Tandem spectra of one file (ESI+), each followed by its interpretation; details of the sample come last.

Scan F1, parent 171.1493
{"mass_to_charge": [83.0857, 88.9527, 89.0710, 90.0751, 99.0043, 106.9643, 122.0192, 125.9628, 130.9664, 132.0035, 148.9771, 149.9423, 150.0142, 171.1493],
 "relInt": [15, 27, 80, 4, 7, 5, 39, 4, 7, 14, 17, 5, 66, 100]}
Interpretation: Best ion formula, uncertain: C9H19N2O+. This spectrum alone may not be enough to confirm it. Retention time: 4.5 min.

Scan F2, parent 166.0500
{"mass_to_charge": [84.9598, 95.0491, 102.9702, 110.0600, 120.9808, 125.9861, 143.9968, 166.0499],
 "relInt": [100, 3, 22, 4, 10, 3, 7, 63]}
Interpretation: Probably not a sample metabolite as such: calcium adduct ion, CaC2H12N3O3+. Retention time: 4.8 min.

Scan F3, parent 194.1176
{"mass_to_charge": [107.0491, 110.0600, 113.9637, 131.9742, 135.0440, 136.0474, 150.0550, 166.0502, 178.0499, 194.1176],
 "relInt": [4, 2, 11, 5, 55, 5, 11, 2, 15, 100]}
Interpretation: Losses from the precursor: C3H9N to 135.0440. Likely formula C11H15NO2 ([M+H]+, ion C11H16NO2+). Retention time: 4.5 min.

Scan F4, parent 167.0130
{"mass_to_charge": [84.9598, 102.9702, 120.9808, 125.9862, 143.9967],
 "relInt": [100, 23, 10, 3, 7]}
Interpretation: Reads as inorganic or metal-containing ion. Retention time: 4.5 min.

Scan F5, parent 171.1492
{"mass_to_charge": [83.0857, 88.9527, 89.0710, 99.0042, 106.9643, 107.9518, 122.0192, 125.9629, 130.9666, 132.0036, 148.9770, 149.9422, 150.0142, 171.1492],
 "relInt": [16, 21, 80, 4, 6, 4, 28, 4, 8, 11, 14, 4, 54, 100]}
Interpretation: Best ion formula, uncertain: C9H19N2O+. This scan alone may not settle the call. Retention time: 4.7 min.

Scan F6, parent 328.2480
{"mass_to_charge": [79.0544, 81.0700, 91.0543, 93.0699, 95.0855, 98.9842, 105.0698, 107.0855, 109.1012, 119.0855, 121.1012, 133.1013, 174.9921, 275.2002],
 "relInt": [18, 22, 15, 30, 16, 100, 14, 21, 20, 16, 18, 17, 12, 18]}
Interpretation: Fragment formulas: 121.1012 C9H13+, 109.1012 C8H13+, 107.0855 C8H11+, 93.0699 C7H9+, 81.0700 C6H9+, 79.0544 C6H7+. Likely formula C18H30O4 ([M+NH4]+, ion C18H34NO4+). Retention time: 4.7 min.

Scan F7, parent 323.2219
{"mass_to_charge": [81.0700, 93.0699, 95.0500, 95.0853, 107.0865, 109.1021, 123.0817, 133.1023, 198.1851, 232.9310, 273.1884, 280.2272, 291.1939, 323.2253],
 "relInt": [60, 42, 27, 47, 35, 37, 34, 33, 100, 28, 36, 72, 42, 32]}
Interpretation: Composition C19H31O4+; not identified further. This scan alone may not settle the call. Retention time: 4.6 min.

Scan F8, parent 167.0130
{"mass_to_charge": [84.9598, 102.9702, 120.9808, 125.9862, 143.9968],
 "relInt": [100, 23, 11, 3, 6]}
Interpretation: Reads as inorganic or metal-containing ion. Retention time: 4.6 min.

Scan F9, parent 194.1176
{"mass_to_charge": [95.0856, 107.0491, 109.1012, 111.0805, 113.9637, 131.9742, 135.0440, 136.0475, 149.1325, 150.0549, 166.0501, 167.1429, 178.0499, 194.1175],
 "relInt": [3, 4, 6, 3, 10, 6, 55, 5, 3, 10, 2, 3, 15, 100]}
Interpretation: Losses from the precursor: C3H9N to 135.0440. Fragment formulas: 150.0549 C8H8NO2+, 135.0440 C8H7O2+, 109.1012 C8H13+, 107.0491 C7H7O+. Likely formula C11H15NO2 ([M+H]+, ion C11H16NO2+). Retention time: 4.6 min.

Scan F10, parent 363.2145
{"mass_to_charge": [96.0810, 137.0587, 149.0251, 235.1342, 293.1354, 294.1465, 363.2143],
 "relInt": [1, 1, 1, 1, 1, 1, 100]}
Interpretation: Composition C19H32NaO5+; not identified further. This scan alone may not settle the call. Retention time: 4.7 min.

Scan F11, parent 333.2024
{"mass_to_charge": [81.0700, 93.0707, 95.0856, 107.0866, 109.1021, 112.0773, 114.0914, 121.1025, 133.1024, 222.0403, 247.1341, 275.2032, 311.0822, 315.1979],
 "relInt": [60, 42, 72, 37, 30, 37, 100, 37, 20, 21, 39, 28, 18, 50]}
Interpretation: By mass alone: 114.0914 C6H12NO+, 95.0856 C7H11+, 81.0700 C6H9+. Retention time: 4.6 min.

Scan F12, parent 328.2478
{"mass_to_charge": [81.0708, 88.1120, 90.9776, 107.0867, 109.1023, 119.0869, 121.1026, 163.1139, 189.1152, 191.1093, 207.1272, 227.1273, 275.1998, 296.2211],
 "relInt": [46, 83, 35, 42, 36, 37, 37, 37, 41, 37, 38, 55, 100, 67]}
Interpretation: Losses from the precursor: CH4O to 296.2211. Composition C18H34NO4+; not identified further. This scan alone may not settle the call. Retention time: 4.6 min.

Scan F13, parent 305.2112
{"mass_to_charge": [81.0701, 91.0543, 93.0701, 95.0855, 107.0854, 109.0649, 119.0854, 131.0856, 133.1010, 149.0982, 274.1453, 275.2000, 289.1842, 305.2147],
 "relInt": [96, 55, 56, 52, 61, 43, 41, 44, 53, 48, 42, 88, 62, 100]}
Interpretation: Losses from the precursor: CH2O to 275.2000. By mass alone: 133.1010 C10H13+, 131.0856 C10H11+, 109.0649 C7H9O+, 107.0854 C8H11+, 95.0855 C7H11+, 93.0701 C7H9+, 91.0543 C7H7+, 81.0701 C6H9+. Retention time: 4.5 min.

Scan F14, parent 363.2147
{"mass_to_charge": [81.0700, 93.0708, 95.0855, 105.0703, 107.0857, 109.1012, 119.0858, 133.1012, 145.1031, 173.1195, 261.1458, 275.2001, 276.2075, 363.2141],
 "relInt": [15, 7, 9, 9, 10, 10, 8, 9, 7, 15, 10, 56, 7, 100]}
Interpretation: Likely formula C19H32O5 ([M+Na]+, ion C19H32NaO5+). This scan alone may not settle the call. Retention time: 4.6 min.

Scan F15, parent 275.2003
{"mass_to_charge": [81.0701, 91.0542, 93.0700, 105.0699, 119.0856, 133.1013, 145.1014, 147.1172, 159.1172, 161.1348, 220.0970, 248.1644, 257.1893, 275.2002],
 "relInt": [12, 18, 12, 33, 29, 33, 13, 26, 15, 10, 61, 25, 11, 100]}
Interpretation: Losses from the precursor: H2O to 257.1893. Peaks explained: 159.1172 C12H15+, 147.1172 C11H15+, 133.1013 C10H13+, 119.0856 C9H11+, 105.0699 C8H9+, 91.0542 C7H7+. Composition C18H27O2+; not identified further. Likely class: Fatty Acyls. Retention time: 4.5 min.

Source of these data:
Source: Zea mays with Bacillus subtilis
Acquired on: Q-Exactive
Preparation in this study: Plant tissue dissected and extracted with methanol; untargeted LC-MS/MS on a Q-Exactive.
Extract: methanol
Treatment: Bacillus subtilis inoculation
Material: corn plant tissue
Study: Corn-Bacillus Interaction V
